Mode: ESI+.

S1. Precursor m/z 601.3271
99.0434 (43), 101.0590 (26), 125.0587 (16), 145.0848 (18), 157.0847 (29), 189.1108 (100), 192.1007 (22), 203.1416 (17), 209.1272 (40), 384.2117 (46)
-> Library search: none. No confident formula. Fragments with one fitting formula: 99.0434 C5H7O2+. Retention 501 s.

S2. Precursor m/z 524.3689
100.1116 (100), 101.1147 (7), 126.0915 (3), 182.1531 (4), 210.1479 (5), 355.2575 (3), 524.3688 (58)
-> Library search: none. Ranked ion formulas (unconfirmed): C28H50N3O6+ 0.35. Fragments with one fitting formula: 100.1116 C6H14N+. Retention 503 s.

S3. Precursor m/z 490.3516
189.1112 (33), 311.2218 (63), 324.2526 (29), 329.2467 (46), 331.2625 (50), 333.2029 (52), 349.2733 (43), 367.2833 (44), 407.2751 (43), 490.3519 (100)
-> Best ion formula, uncertain: C29H48NO5+. Retention 508 s.
Peaks:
189.1112 C9H17O4+
324.2526 C19H34NO3+
329.2467 C22H33O2+
331.2625 C22H35O2+
349.2733 C22H37O3+
367.2833 C22H39O4+
490.3519 C29H48NO5+ (precursor)

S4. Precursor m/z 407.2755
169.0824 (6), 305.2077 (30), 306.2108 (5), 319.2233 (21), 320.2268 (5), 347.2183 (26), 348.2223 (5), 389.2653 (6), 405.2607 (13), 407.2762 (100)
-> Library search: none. Ranked ion formulas (unconfirmed): C22H40NaO5+ 0.42. Mass differences fit H2O to 389.2653. Retention 510 s.

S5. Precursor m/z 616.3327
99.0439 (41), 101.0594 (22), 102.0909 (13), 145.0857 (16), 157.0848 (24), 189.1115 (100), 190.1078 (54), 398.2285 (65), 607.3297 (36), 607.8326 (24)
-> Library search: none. No confident formula. Fragments with one fitting formula: 145.0857 C7H13O3+, 102.0909 C5H12NO+, 101.0594 C5H9O2+, 99.0439 C5H7O2+. Retention 527 s.

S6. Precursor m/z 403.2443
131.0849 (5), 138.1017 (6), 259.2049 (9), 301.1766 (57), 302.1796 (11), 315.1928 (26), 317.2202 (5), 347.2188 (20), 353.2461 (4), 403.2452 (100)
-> Best ion formula, uncertain: C22H36NaO5+. Retention 530 s.
Peaks:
131.0849 C10H11+
259.2049 C18H27O+
301.1766 C17H26NaO3+
315.1928 C18H28NaO3+ (loss of C4H8O2)
347.2188 C19H32NaO4+ (loss of C3H4O)
403.2452 C22H36NaO5+ (precursor)

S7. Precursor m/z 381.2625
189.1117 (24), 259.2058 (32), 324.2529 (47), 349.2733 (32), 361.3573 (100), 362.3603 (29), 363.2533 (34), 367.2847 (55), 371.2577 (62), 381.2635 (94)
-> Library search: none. No confident formula. Retention 533 s.

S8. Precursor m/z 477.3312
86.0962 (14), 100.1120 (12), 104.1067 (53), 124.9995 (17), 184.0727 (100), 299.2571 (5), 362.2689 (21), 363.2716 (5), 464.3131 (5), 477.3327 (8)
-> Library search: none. No confident formula. Fragments with one fitting formula: 104.1067 C5H14NO+, 100.1120 C6H14N+, 86.0962 C5H12N+. Often a marker: 104.1067 (choline); isomers are possible. Retention 537 s.

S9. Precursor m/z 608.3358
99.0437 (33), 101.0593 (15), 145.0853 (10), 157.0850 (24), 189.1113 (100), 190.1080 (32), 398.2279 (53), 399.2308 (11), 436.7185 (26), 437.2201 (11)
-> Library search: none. No confident formula. Fragments with one fitting formula: 157.0850 C8H13O3+, 145.0853 C7H13O3+, 101.0593 C5H9O2+, 99.0437 C5H7O2+. Retention 543 s.

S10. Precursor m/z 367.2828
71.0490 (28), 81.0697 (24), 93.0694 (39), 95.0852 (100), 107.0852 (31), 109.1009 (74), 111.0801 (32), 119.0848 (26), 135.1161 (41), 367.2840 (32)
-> Ion C22H39O4+, likely [M+H]+ of C22H38O4; structure open. Retention 546 s.
Peaks:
71.0490 C4H7O+
81.0697 C6H9+
93.0694 C7H9+
95.0852 C7H11+
107.0852 C8H11+
109.1009 C8H13+
111.0801 C7H11O+
119.0848 C9H11+
135.1161 C10H15+
367.2840 C22H39O4+ (precursor)

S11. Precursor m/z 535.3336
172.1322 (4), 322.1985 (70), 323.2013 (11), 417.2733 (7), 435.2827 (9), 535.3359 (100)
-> Ion C27H48N2NaO7+, likely [M+Na]+ of C27H48N2O7; structure open. This ion alone may not settle the call. Retention 549 s.
Peaks:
172.1322 C9H18NO2+
322.1985 C16H29NNaO4+
417.2733 C24H37N2O4+
535.3359 C27H48N2NaO7+ (precursor)

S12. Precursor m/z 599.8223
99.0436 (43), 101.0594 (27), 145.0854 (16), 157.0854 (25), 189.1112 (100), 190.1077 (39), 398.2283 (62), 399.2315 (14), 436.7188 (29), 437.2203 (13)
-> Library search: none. No confident formula. Fragments with one fitting formula: 157.0854 C8H13O3+, 145.0854 C7H13O3+, 101.0594 C5H9O2+, 99.0436 C5H7O2+. Retention 593 s.

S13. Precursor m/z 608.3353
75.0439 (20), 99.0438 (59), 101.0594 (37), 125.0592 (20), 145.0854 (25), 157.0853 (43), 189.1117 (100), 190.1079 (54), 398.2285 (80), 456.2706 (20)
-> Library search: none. No confident formula. Fragments with one fitting formula: 157.0853 C8H13O3+, 145.0854 C7H13O3+, 125.0592 C7H9O2+, 101.0594 C5H9O2+, 99.0438 C5H7O2+, 75.0439 C3H7O2+. Retention 603 s.

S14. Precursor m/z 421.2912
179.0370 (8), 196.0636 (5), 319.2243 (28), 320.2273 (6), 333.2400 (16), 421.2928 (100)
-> Best ion formula, uncertain: C23H42NaO5+. Retention 621 s.

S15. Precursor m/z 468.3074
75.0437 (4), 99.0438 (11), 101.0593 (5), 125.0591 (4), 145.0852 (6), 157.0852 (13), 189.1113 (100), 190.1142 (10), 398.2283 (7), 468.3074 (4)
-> Best ion formula, uncertain: C22H47NO7P+. Class: Glycerophospholipids. This scan alone may not settle the call. Retention 629 s.
Peaks:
75.0437 C3H7O2+
99.0438 C5H7O2+
101.0593 C5H9O2+
125.0591 C7H9O2+
145.0852 C7H13O3+
157.0852 C8H13O3+
189.1113 C9H17O4+
398.2283 C17H37NO7P+ (loss of C5H10)
468.3074 C22H47NO7P+ (precursor)

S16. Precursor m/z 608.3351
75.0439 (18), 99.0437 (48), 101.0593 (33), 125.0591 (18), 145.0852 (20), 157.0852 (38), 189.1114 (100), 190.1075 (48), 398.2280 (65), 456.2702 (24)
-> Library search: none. No confident formula. Fragments with one fitting formula: 157.0852 C8H13O3+, 145.0852 C7H13O3+, 125.0591 C7H9O2+, 101.0593 C5H9O2+, 99.0437 C5H7O2+, 75.0439 C3H7O2+. Retention 631 s.

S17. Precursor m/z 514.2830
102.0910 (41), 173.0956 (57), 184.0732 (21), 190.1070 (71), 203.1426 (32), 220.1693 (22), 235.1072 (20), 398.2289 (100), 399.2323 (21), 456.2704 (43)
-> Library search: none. No confident formula. Fragments with one fitting formula: 102.0910 C5H12NO+. Retention 632 s.

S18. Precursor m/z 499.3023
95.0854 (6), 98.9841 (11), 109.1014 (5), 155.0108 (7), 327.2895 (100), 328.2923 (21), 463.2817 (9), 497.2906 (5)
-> Composition C23H48O9P+; not identified further. Retention 639 s.

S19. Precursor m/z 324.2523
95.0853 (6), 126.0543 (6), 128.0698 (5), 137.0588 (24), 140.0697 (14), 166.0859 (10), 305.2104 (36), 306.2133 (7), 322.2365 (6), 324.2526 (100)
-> Ion C19H34NO3+, likely [M+H]+ of C19H33NO3; structure open. Retention 646 s.
Peaks:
95.0853 C7H11+
126.0543 C6H8NO2+
128.0698 C6H10NO2+
137.0588 C8H9O2+
140.0697 C7H10NO2+
166.0859 C9H12NO2+
324.2526 C19H34NO3+ (precursor)

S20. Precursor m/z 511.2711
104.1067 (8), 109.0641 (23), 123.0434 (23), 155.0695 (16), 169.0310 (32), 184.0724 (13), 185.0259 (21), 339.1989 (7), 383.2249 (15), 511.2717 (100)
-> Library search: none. No confident formula. Fragments with one fitting formula: 155.0695 C8H11O3+, 123.0434 C7H7O2+, 109.0641 C7H9O+, 104.1067 C5H14NO+. Often a marker: 104.1067 (choline); isomers are possible. Retention 648 s.

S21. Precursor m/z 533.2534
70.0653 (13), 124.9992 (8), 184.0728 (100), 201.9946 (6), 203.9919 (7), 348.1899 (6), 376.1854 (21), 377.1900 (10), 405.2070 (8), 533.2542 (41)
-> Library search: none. No confident formula. Fragments with one fitting formula: 70.0653 C4H8N+. Retention 650 s.

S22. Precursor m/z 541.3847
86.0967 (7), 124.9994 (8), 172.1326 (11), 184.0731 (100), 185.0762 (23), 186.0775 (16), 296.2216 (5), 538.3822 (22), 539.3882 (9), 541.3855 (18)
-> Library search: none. No confident formula. Fragments with one fitting formula: 172.1326 C9H18NO2+, 86.0967 C5H12N+. Retention 667 s.

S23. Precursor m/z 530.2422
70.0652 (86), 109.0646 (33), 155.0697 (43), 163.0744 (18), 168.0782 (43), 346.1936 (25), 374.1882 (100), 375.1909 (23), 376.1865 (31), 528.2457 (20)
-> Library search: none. No confident formula. Fragments with one fitting formula: 155.0697 C8H11O3+, 109.0646 C7H9O+, 70.0652 C4H8N+. Often a marker: 70.0652 (proline immonium); isomers are possible. Retention 675 s.

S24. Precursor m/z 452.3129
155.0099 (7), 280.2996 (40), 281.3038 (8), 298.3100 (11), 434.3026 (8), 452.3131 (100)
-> Tentatively the lipid LPE O-17:1 (C22H46NO6P, [M+H]+). Retention 679 s.
Peaks:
155.0099 C3H8O5P+
280.2996 C19H38N+
298.3100 C19H40NO+
434.3026 C22H45NO5P+ (loss of H2O)
452.3131 C22H47NO6P+ (precursor)

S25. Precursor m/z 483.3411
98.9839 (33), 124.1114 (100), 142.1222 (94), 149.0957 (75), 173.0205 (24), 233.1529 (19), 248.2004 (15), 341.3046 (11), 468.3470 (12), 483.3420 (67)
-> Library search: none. No confident formula. Fragments with one fitting formula: 149.0957 C10H13O+, 142.1222 C8H16NO+, 124.1114 C8H14N+. Retention 681 s.

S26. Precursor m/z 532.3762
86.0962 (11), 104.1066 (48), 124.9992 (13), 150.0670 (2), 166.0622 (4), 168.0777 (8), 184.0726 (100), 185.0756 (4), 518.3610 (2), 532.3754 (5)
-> Tentatively the lipid LPC O-20:3 (C28H54NO6P, [M+H]+). Retention 699 s.
Peaks:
86.0962 C5H12N+
104.1066 C5H14NO+
124.9992 C2H6O4P+
168.0777 C5H15NO3P+
184.0726 C5H15NO4P+
532.3754 C28H55NO6P+ (precursor)

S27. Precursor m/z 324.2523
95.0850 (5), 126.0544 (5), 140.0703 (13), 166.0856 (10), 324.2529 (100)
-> Ion C19H34NO3+, likely [M+H]+ of C19H33NO3; structure open. Retention 700 s.
Peaks:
95.0850 C7H11+
126.0544 C6H8NO2+
140.0703 C7H10NO2+
166.0856 C9H12NO2+
324.2529 C19H34NO3+ (precursor)
Chance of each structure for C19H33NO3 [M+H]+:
melophlin B, CCCCCCCCC(C)CCC(O)=C1C(=O)C(C)N(C)C1=O 0.05
CC(C)CCCCCCCCCCC(O)=C1C(=O)CN(C)C1=O 0.05
Melophlin C, CCCCCCCC(C)CCCC(O)=C1C(=O)C(C)N(C)C1=O 0.04
something else 0.86

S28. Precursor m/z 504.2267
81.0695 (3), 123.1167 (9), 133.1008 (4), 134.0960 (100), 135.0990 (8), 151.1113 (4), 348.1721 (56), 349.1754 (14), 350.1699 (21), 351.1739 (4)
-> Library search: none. No confident formula. Fragments with one fitting formula: 134.0960 C9H12N+, 123.1167 C9H15+. Retention 707 s.

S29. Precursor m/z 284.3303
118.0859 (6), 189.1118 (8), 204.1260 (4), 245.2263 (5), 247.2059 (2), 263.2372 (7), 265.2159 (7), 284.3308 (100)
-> Best ion formula, uncertain: C19H42N+. Retention 714 s.

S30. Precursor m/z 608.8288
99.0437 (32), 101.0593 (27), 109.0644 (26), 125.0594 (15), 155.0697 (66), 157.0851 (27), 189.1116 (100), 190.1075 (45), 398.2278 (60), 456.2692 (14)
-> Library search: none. No confident formula. Fragments with one fitting formula: 157.0851 C8H13O3+, 155.0697 C8H11O3+, 125.0594 C7H9O2+, 109.0644 C7H9O+, 101.0593 C5H9O2+, 99.0437 C5H7O2+. Retention 716 s.

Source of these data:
Organism: Discodermia (sponge)
Sample metadata: method: C18 reversed phase, positive ESI, Bruker ImpactII Qq-TOF; setting: Solomon Islands; material: frozen sponge tissue; extract: dichloromethane-methanol (1:1)
Dataset: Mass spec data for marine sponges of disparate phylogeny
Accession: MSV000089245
